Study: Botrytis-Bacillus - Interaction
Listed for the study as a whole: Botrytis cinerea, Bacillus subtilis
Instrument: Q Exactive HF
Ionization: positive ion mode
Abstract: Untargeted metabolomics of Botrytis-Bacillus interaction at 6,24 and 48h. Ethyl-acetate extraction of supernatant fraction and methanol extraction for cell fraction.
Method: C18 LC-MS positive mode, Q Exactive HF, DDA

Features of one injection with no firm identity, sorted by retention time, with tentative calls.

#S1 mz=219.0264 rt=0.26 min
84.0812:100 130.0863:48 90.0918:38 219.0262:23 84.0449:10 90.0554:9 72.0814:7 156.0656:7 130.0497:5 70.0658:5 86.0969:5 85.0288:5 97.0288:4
Fragments with one fitting formula: 130.0497 C5H8NO3+, 90.0554 C3H8NO2+, 84.0449 C4H6NO+. Formula: undetermined. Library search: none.

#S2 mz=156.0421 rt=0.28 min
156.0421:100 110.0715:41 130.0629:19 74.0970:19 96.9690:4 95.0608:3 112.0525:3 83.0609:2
Ion formula C8H7NNaO+; adduct and structure open. Another ion of the same compound would help confirm this.

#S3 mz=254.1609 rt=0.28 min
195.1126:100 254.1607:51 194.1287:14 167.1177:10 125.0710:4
[M+H]+ of C11H19N5O2; a weak lead is Verpacamide A, NC(N)=NCCCC1NC(=O)C2CCCN2C1=O or something close to it. Class: Carboxylic acids and derivatives.
Peak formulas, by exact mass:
- m/z 125.0710 C6H9N2O+ loss of C5H11N3O
- m/z 167.1177 C9H15N2O+ loss of C2H5N3O
- m/z 194.1287 C10H16N3O+ loss of CH4N2O
- m/z 195.1126 C10H15N2O2+ loss of CH5N3
- m/z 254.1607 C11H20N5O2+ precursor
Possible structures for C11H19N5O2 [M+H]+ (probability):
- Verpacamide A, NC(N)=NCCCC1NC(=O)C2CCCN2C1=O (60%)
- something else (40%)

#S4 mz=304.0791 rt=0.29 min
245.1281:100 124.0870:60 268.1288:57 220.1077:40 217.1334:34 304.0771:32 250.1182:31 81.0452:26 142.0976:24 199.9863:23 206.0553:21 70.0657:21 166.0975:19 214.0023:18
Ion formula C10H19KNO7+; adduct and structure open. Another ion of the same compound would help confirm this.

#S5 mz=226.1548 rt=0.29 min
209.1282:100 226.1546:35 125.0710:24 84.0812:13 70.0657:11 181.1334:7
Ion C11H20N3O2+, likely [M+H]+ of C11H19N3O2; structure open. Class: Carboxylic acids and derivatives.
Peak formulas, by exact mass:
- m/z 70.0657 C4H8N+ loss of C7H12N2O2
- m/z 84.0812 C5H10N+ loss of C6H10N2O2
- m/z 125.0710 C6H9N2O+ loss of C5H11NO
- m/z 181.1334 C10H17N2O+ loss of CH3NO
- m/z 209.1282 C11H17N2O2+ loss of NH3
- m/z 226.1546 C11H20N3O2+ precursor
Possible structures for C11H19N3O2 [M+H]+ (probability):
- NCCCCC1NC(=O)C2CCCN2C1=O (30%)
- something else (70%)

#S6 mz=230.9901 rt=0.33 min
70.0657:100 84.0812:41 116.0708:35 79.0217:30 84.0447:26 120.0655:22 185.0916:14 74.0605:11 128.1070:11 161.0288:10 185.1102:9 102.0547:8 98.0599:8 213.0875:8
Formula: undetermined. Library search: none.

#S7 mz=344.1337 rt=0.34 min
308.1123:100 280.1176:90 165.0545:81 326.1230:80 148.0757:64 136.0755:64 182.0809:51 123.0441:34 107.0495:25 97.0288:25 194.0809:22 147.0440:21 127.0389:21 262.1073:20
Ion formula C15H22NO8+; adduct and structure open. Class: Carboxylic acids and derivatives.
Peak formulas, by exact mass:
- m/z 97.0288 C5H5O2+
- m/z 107.0495 C7H7O+
- m/z 123.0441 C7H7O2+
- m/z 127.0389 C6H7O3+
- m/z 136.0755 C8H10NO+
- m/z 147.0440 C9H7O2+ loss of C6H15NO6
- m/z 148.0757 C9H10NO+ loss of C6H12O7
- m/z 165.0545 C9H9O3+ loss of C6H13NO5
- m/z 182.0809 C9H12NO3+ loss of C6H10O5
- m/z 194.0809 C10H12NO3+ loss of C5H10O5
- m/z 262.1073 C14H16NO4+ loss of CH6O4
- m/z 280.1176 C14H18NO5+ loss of CH2O2 + H2O

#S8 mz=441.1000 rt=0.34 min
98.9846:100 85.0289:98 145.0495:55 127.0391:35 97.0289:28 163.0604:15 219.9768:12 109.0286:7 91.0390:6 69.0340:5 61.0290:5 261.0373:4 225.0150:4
Ion C12H26O15P+, likely [M+H]+ of C12H25O15P; structure open.
Peak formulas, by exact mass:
- m/z 61.0290 C2H5O2+
- m/z 69.0340 C4H5O+
- m/z 85.0289 C4H5O2+
- m/z 91.0390 C3H7O3+
- m/z 97.0289 C5H5O2+
- m/z 98.9846 H4O4P+
- m/z 109.0286 C6H5O2+
- m/z 127.0391 C6H7O3+
- m/z 145.0495 C6H9O4+
- m/z 163.0604 C6H11O5+
- m/z 219.9768 C6H5O7P+•
- m/z 261.0373 C6H14O9P+ loss of C6H12O6

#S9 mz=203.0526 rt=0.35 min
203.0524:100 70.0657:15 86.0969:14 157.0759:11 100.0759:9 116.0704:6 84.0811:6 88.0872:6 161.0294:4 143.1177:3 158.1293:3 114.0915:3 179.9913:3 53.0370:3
Fragments with one fitting formula: 157.0759 C10H9N2+. Formula: undetermined. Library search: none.

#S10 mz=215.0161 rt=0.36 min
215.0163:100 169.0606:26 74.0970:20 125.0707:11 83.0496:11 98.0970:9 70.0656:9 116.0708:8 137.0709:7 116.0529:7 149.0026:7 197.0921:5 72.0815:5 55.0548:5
Likely inorganic or metal-containing ion. A better scan would help confirm this.

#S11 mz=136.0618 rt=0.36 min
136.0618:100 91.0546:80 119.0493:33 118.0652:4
Ion formula C5H6N5+; adduct and structure open.

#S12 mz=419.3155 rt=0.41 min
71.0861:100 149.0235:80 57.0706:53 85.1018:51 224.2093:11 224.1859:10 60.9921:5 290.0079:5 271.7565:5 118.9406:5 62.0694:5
Ion C26H43O4+, likely [M+H]+ of C26H42O4; structure open. Class: Benzene and substituted derivatives.
Peak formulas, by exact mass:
- m/z 57.0706 C4H9+
- m/z 60.9921 CHO3+
- m/z 71.0861 C5H11+
- m/z 85.1018 C6H13+
- m/z 149.0235 C8H5O3+
Possible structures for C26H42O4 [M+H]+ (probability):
- Diisononyl phthalate, CC(C)CCCCCCOC(=O)c1ccccc1C(=O)OCCCCCCC(C)C (30%)
- Bis(3,5,5-trimethylhexyl) phthalate, CC(CCOC(=O)c1ccccc1C(=O)OCCC(C)CC(C)(C)C)CC(C)(C)C (5%)
- bis(2,4-dimethylheptyl) benzene-1,2-dicarboxylate, CCCC(C)CC(C)COC(=O)c1ccccc1C(=O)OCC(C)CC(C)CCC (3%)
- something else (62%)

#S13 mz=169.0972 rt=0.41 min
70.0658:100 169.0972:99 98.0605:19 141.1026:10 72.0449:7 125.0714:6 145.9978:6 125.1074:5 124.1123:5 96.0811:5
[M+H]+ of C8H12N2O2, probably Cyclo(-Ala-Pro), CC1N=C(O)C2CCCN2C1=O. Class: Carboxylic acids and derivatives.
Peak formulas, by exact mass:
- m/z 70.0658 C4H8N+ pyrrolinium (proline/pyrrolidine immonium)
- m/z 72.0449 C3H6NO+ loss of C5H7NO
- m/z 96.0811 C6H10N+ loss of C2H3NO2
- m/z 98.0605 C5H8NO+ loss of C3H5NO
- m/z 125.0714 C6H9N2O+ loss of C2H4O
- m/z 125.1074 C7H13N2+ loss of CO2
- m/z 141.1026 C7H13N2O+ loss of CO
- m/z 169.0972 C8H13N2O2+ precursor
Possible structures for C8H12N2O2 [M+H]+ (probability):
- Cyclo(-Ala-Pro), CC1N=C(O)C2CCCN2C1=O (70%)
- something else (30%)

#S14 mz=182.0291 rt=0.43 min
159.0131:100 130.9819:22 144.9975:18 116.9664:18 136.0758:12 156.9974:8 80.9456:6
Likely inorganic or metal-containing ion. A better scan would help confirm this.

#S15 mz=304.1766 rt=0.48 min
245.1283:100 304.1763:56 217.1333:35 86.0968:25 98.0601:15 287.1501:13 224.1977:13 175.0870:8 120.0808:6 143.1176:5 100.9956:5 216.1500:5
[M+H]+ of C15H21N5O2; probably N=C(N)NCCCC1NC(=O)C(Cc2ccccc2)NC1=O or a near isomer. Class: Carboxylic acids and derivatives.
Peak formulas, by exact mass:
- m/z 86.0968 C5H12N+
- m/z 98.0601 C5H8NO+
- m/z 120.0808 C8H10N+ loss of C7H12N4O2
- m/z 143.1176 C7H15N2O+ loss of C8H7N3O
- m/z 175.0870 C10H11N2O+ loss of C5H11N3O
- m/z 216.1500 C13H18N3+ loss of C2H4N2O2
- m/z 217.1333 C13H17N2O+ loss of C2H5N3O
- m/z 245.1283 C14H17N2O2+ loss of CH5N3
- m/z 287.1501 C15H19N4O2+ loss of NH3
- m/z 304.1763 C15H22N5O2+ precursor
Possible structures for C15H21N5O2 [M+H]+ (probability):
- N=C(N)NCCCC1NC(=O)C(Cc2ccccc2)NC1=O (73%)
- something else (27%)

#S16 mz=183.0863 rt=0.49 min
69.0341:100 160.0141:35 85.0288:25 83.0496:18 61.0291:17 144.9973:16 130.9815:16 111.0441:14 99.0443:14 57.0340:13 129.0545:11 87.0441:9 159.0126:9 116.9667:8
[M+H]+ of C6H14O6; a weak lead is Mannitol, OCC(O)C(O)C(O)C(O)CO or something close to it.
Peak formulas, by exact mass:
- m/z 57.0340 C3H5O+ loss of C3H10O5
- m/z 61.0291 C2H5O2+ loss of C4H10O4
- m/z 69.0341 C4H5O+ loss of C2H10O5
- m/z 83.0496 C5H7O+ loss of CH8O5
- m/z 85.0288 C4H5O2+ loss of C2H10O4
- m/z 87.0441 C4H7O2+ loss of C2H8O4
- m/z 99.0443 C5H7O2+ loss of CH8O4
- m/z 111.0441 C6H7O2+ loss of H8O4
- m/z 129.0545 C6H9O3+ loss of 3 H2O
Possible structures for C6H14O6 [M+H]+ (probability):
- Mannitol, OCC(O)C(O)C(O)C(O)CO (67%)
- 3-[(1S)-1,2-dihydroxyethoxy]butane-1,2,4-triol, OCC(O)OC(CO)C(O)CO (4%)
- hexane-1,1,2,3,4,6-hexol, OCCC(O)C(O)C(O)C(O)O (4%)
- hexane-1,1,2,4,5,6-hexol, OCC(O)C(O)CC(O)C(O)O (3%)
- something else (22%)

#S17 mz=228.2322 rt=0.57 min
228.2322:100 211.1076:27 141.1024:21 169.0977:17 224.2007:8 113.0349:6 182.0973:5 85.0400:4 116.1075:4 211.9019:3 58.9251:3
Tentative composition C14H30NO+. A better scan would help confirm this.

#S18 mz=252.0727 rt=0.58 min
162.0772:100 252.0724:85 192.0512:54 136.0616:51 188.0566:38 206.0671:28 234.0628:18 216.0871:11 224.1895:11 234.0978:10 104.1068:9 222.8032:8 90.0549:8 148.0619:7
[M+H]+ of C9H9N5O4; best candidate, uncertain: 2-(9H-purin-6-ylamino)butanedioic acid, O=C(O)CC(Nc1ncnc2[nH]cnc12)C(=O)O. Class: Carboxylic acids and derivatives.
Peak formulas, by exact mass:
- m/z 148.0619 C6H6N5+ loss of C3H4O4
- m/z 162.0772 C7H8N5+ loss of C2H2O4
- m/z 188.0566 C8H6N5O+ loss of CH2O2 + H2O
- m/z 192.0512 C7H6N5O2+ loss of C2H4O2
- m/z 206.0671 C8H8N5O2+ loss of CH2O2
- m/z 234.0628 C9H8N5O3+ loss of H2O
- m/z 252.0724 C9H10N5O4+ precursor
Possible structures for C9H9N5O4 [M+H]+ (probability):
- 2-(9H-purin-6-ylamino)butanedioic acid, O=C(O)CC(Nc1ncnc2[nH]cnc12)C(=O)O (69%)
- something else (31%)

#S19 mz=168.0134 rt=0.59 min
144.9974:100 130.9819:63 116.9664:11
Likely inorganic or metal-containing ion. A better scan would help confirm this.

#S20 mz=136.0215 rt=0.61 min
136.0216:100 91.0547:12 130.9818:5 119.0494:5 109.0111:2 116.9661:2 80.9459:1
Tentative composition C7H6NS+.

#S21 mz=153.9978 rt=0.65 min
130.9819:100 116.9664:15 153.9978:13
Likely inorganic or metal-containing ion.

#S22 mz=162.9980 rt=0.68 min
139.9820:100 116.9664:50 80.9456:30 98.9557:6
Likely inorganic or metal-containing ion.

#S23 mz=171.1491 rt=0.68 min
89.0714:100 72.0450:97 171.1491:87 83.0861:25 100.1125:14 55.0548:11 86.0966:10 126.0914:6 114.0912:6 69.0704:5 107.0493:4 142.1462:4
Ion C9H19N2O+, likely [M+H]+ of C9H18N2O; structure open.
Peak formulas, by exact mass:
- m/z 55.0548 C4H7+ loss of C5H12N2O
- m/z 69.0704 C5H9+ loss of C4H10N2O
- m/z 72.0450 C3H6NO+ loss of C6H13N
- m/z 83.0861 C6H11+ loss of C3H8N2O
- m/z 86.0966 C5H12N+ loss of C4H7NO
- m/z 89.0714 C3H9N2O+ loss of C6H10
- m/z 100.1125 C6H14N+ loss of C3H5NO
- m/z 114.0912 C6H12NO+ loss of C3H7N
- m/z 126.0914 C7H12NO+ loss of C2H7N
- m/z 171.1491 C9H19N2O+ precursor
Possible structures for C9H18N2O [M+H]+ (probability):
- 3-Cyclohexyl-1,1-dimethylurea, CN(C)C(=O)NC1CCCCC1 (27%)
- something else (73%)

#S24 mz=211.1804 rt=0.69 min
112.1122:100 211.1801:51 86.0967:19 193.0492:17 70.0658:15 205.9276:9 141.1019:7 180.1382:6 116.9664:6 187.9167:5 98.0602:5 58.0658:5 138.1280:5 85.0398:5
Ion C12H23N2O+, likely [M+H]+ of C12H22N2O; structure open.
Peak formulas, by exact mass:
- m/z 58.0658 C3H8N+ loss of C9H15NO
- m/z 70.0658 C4H8N+ loss of C8H15NO
- m/z 85.0398 C3H5N2O+ loss of C9H18
- m/z 86.0967 C5H12N+ loss of C7H11NO
- m/z 98.0602 C5H8NO+ loss of C7H15N
- m/z 112.1122 C7H14N+ loss of C5H9NO
- m/z 138.1280 C9H16N+ loss of C3H7NO
- m/z 141.1019 C7H13N2O+ loss of C5H10
- m/z 180.1382 C11H18NO+ loss of CH5N
- m/z 211.1801 C12H23N2O+ precursor

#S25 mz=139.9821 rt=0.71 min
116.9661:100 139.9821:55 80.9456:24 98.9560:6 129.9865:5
Likely inorganic or metal-containing ion.

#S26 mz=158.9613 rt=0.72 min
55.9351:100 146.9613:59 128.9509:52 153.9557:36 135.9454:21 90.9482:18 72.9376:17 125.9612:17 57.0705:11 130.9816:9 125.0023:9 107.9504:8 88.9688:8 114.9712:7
Likely inorganic or metal-containing ion.

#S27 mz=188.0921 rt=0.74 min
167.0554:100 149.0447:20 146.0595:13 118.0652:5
Likely siloxane background ion.

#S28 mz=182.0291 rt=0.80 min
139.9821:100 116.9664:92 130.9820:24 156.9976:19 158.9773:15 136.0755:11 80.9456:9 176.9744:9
Likely inorganic or metal-containing ion.

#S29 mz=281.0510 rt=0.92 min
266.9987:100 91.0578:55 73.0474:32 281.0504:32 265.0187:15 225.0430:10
Likely siloxane background ion.
